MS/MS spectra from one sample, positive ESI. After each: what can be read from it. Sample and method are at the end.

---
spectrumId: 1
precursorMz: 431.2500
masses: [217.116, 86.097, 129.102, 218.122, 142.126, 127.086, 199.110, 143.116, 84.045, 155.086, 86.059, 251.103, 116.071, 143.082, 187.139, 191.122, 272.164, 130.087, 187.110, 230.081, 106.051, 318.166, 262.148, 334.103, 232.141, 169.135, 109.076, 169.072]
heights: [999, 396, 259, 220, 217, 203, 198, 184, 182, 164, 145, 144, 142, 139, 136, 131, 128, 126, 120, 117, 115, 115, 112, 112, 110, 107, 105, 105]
C19H35N4O7+; most likely C19H34N4O7 as [M+H]+. No structure assigned. Likely class: Polypeptides. This scan alone may not settle the call. tR 93 s.
Candidates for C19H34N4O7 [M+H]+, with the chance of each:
CC(C)CC(N)C(=O)NC(C(=O)N1CCCC1C(=O)NC(C(=O)O)C(C)O)C(C)O (in silico) (6%)
CCC(C)C(N)C(=O)NC(C(=O)N1CCCC1C(=O)NC(C(=O)O)C(C)O)C(C)O (in silico) (5%)
none of these (89%)
Assigned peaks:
318.166 C13H24N3O6+
272.164 C17H22NO2+
199.110 C12H13N3+•
187.110 C11H13N3+•
169.072 C6H9N4O2+
155.086 C12H11+
143.082 C6H11N2O2+
130.087 C6H12NO2+
129.102 C6H13N2O+
127.086 C6H11N2O+
116.071 C5H10NO2+
109.076 C6H9N2+
106.051 C3H8NO3+
86.097 C5H12N+
84.045 C4H6NO+

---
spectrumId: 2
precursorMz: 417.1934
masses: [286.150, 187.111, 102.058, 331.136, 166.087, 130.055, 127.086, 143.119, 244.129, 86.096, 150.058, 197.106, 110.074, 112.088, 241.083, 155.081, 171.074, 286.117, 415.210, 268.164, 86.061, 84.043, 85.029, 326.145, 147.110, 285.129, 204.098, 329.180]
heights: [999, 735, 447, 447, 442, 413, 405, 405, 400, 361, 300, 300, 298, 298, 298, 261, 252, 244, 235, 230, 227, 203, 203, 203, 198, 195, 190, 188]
Low-mass fragments fit 166.087 C9H12NO2+, 143.119 C7H15N2O+, 86.096 C5H12N+, 86.061 C4H8NO+, 85.029 C4H5O2+. Possible markers: 86.096 (leucine or isoleucine immonium). tR 106 s.

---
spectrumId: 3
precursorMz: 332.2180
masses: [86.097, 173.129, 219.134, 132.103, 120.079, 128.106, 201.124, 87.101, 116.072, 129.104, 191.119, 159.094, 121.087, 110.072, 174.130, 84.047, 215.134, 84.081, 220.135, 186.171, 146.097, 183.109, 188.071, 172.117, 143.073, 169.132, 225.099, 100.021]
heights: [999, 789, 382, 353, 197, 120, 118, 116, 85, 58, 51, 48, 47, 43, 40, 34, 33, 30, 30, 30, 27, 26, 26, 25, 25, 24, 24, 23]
Tentatively Leu-Ser-Ile, CCC(C)C(NC(=O)C(CO)NC(=O)C(N)CC(C)C)C(=O)O or a related isomer (C15H29N3O5, [M+H]+). tR 152 s.
Candidates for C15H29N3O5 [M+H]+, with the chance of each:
Ile-Ser-Ile, CCC(C)C(N)C(=O)NC(CO)C(=O)NC(C(=O)O)C(C)CC (11%)
Leu-Ser-Leu, CC(C)CC(N)C(=O)NC(CO)C(=O)NC(CC(C)C)C(=O)O (6%)
Ile-Ser-Leu, CCC(C)C(N)C(=O)NC(CO)C(=O)NC(CC(C)C)C(=O)O (4%)
Leu-Ser-Ile, CCC(C)C(NC(=O)C(CO)NC(=O)C(N)CC(C)C)C(=O)O (4%)
none of these (75%)
Assigned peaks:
219.134 C9H19N2O4+
201.124 C9H17N2O3+
173.129 C8H17N2O2+
132.103 C6H14NO2+
121.087 C5H13O3+
116.072 C5H10NO2+
110.072 C5H8N3+
86.097 C5H12N+

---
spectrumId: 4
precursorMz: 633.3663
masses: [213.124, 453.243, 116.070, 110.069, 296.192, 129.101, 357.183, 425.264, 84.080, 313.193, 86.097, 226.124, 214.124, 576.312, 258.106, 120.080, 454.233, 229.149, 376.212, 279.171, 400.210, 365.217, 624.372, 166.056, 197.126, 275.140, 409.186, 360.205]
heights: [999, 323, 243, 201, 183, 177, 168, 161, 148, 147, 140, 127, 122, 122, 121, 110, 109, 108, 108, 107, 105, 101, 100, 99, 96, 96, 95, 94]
Low-mass fragments fit 116.070 C5H10NO2+, 86.097 C5H12N+. tR 178 s.

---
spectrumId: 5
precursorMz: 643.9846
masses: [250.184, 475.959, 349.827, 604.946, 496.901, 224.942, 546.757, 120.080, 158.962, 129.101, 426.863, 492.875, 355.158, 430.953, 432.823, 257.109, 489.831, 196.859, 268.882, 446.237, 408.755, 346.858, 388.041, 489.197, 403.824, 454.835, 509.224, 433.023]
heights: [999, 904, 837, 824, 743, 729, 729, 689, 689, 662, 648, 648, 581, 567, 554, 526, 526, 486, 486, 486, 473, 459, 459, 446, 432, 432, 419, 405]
Likely inorganic or metal-containing ion. tR 280 s.

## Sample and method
Sample origin: Bacteroides stercoris
MS platform: maXis
Study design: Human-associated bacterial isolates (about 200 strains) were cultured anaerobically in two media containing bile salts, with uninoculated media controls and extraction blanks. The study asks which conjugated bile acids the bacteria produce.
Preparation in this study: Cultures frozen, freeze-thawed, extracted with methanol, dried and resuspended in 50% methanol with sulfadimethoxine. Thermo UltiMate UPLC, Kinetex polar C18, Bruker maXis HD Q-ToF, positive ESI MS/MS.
Time: 72 h anaerobic incubation
Extract: methanol
Strain: Bacteroides stercoris CC31F
Material: bacterial culture
Method: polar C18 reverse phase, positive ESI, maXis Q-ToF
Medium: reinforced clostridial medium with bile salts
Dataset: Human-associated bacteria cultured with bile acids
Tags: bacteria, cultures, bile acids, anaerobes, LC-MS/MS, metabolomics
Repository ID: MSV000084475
